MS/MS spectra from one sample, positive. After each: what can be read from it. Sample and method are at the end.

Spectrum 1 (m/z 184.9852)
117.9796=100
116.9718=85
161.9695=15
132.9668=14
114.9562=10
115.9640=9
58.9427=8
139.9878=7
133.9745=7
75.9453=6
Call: Likely inorganic or metal-containing ion. Estimated probability 0.80. Eluted at 7.2 min.

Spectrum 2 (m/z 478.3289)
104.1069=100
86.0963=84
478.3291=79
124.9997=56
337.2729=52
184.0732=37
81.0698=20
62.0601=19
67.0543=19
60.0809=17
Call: Tentatively the lipid LPC O-16:2 (C24H48NO6P, [M+H]+). Estimated probability 0.50. Eluted at 7.3 min.
Peaks: 478.3291 = C24H49NO6P+ (precursor); 337.2729 = C21H37O3+ loss of C3H12NO3P; 184.0732 = C5H15NO4P+; 124.9997 = C2H6O4P+; 104.1069 = C5H14NO+; 86.0963 = C5H12N+; 81.0698 = C6H9+; 67.0543 = C5H7+; 62.0601 = C2H8NO+; 60.0809 = C3H10N+

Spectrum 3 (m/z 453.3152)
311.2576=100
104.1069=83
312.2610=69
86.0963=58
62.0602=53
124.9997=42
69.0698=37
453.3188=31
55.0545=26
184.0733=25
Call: Tentatively the lipid LPC O-14:1 (C22H46NO6P, [M+H]+). What was isolated is the M+1 isotope of that ion. Estimated probability 0.53. Eluted at 7.2 min.

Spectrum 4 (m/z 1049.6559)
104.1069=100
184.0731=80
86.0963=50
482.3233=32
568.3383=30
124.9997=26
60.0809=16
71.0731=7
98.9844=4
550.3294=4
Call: By mass alone: 104.1069 C5H14NO+, 86.0963 C5H12N+, 60.0809 C3H10N+. Formula: undetermined. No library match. Eluted at 7.3 min.

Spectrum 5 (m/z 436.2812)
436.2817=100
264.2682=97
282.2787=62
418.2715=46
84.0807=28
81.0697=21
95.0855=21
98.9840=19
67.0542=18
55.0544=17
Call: Likely the lipid LPE O-16:2 (C21H42NO6P, [M+H]+). Estimated probability 0.76. Eluted at 7.3 min.
Peaks: 436.2817 = C21H43NO6P+ (precursor); 418.2715 = C21H41NO5P+ loss of H2O; 282.2787 = C18H36NO+ loss of C3H7O5P; 264.2682 = C18H34N+ loss of C3H9O6P; 98.9840 = H4O4P+; 95.0855 = C7H11+; 84.0807 = C5H10N+; 81.0697 = C6H9+; 67.0542 = C5H7+; 55.0544 = C4H7+

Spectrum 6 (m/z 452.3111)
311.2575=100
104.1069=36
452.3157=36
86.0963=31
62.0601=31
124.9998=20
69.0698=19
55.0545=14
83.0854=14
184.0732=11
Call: Tentatively the lipid LPC O-14:1 (C22H46NO6P, [M+H]+). Estimated probability 0.57. Eluted at 7.2 min.
Peaks: 452.3157 = C22H47NO6P+ (precursor); 311.2575 = C19H35O3+ loss of C3H12NO3P; 184.0732 = C5H15NO4P+; 124.9998 = C2H6O4P+; 104.1069 = C5H14NO+; 86.0963 = C5H12N+; 83.0854 = C6H11+; 69.0698 = C5H9+; 62.0601 = C2H8NO+; 55.0545 = C4H7+

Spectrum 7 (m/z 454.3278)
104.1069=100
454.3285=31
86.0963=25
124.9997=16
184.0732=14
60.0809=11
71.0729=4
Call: Likely the lipid LPC O-14:0 (C22H48NO6P, [M+H]+). Estimated probability 0.81. Eluted at 7.2 min.
Peaks: 454.3285 = C22H49NO6P+ (precursor); 184.0732 = C5H15NO4P+; 124.9997 = C2H6O4P+; 104.1069 = C5H14NO+; 86.0963 = C5H12N+; 60.0809 = C3H10N+

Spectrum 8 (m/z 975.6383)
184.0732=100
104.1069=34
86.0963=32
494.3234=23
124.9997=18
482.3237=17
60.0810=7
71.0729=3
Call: By mass alone: 104.1069 C5H14NO+, 86.0963 C5H12N+, 60.0810 C3H10N+. Formula: undetermined. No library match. Eluted at 7.2 min.

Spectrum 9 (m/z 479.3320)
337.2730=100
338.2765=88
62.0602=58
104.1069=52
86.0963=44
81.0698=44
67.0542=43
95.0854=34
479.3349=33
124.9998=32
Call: Tentatively the lipid LPC 16:0 (C24H50NO7P, [M+H-H2O]+). What was isolated is the M+1 isotope of that ion. Estimated probability 0.66. Eluted at 7.3 min.

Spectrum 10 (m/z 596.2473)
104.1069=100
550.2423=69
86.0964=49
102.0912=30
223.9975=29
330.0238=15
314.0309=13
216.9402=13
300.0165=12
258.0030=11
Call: Mass differences fit CH2O2 to 550.2423. By mass alone: 104.1069 C5H14NO+, 102.0912 C5H12NO+, 86.0964 C5H12N+. Ranked ion formulas (unconfirmed): C24H42N3O12S+ (96% of fragment height). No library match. Eluted at 7.2 min.

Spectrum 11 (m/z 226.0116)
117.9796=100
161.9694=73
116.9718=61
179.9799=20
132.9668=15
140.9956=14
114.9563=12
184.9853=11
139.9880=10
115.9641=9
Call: Likely inorganic or metal-containing ion. Estimated probability 0.80. Eluted at 7.2 min.

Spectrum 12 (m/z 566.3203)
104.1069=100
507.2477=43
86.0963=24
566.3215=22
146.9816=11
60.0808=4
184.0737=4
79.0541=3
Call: C28H50NNaO7P+; most likely C28H50NO7P as [M+Na]+. No structure assigned. Class: Glycerophospholipids. Estimated probability 0.93. Eluted at 7.4 min.
Peaks: 566.3215 = C28H50NNaO7P+ (precursor); 507.2477 = C25H41NaO7P+ loss of C3H9N; 146.9816 = C2H5NaO4P+; 104.1069 = C5H14NO+; 86.0963 = C5H12N+

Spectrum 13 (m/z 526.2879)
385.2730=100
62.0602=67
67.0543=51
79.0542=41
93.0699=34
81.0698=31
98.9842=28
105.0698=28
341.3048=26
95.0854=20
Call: By mass alone: 105.0698 C8H9+, 95.0854 C7H11+, 93.0699 C7H9+, 81.0698 C6H9+, 79.0542 C6H7+, 67.0543 C5H7+, 62.0602 C2H8NO+. Ranked ion formulas (unconfirmed): C27H41N3NaO6+ (100% of fragment height). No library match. Eluted at 7.3 min.

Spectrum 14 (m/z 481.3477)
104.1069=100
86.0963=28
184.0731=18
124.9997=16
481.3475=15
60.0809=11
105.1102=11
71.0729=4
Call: Ion formula C24H51NO6P+; adduct and structure open. Class: Glycerophospholipids. What was isolated is the M+1 isotope of that ion. Estimated probability 0.98. Eluted at 7.3 min.

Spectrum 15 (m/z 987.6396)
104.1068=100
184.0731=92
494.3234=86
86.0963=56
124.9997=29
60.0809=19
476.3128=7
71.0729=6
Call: Ion formula probably C48H97N2O14P2+. Class: Glycerophospholipids. Estimated probability 0.88. Eluted at 7.2 min.
Peaks: 494.3234 = C24H49NO7P+; 476.3128 = C24H47NO6P+; 184.0731 = C5H15NO4P+; 124.9997 = C2H6O4P+; 104.1068 = C5H14NO+; 86.0963 = C5H12N+; 60.0809 = C3H10N+

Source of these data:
Source: Mus musculus
Instrument: Q Exactive
Study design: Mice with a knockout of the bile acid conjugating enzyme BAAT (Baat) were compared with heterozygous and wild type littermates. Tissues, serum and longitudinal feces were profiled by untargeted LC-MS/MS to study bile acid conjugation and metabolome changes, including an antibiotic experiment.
Extract: 70% methanol
Material: feces
Genotype: Baat knockout
Data set: BAAT knockout mouse metabolome
Keywords: Mouse, bile acid, BAAT
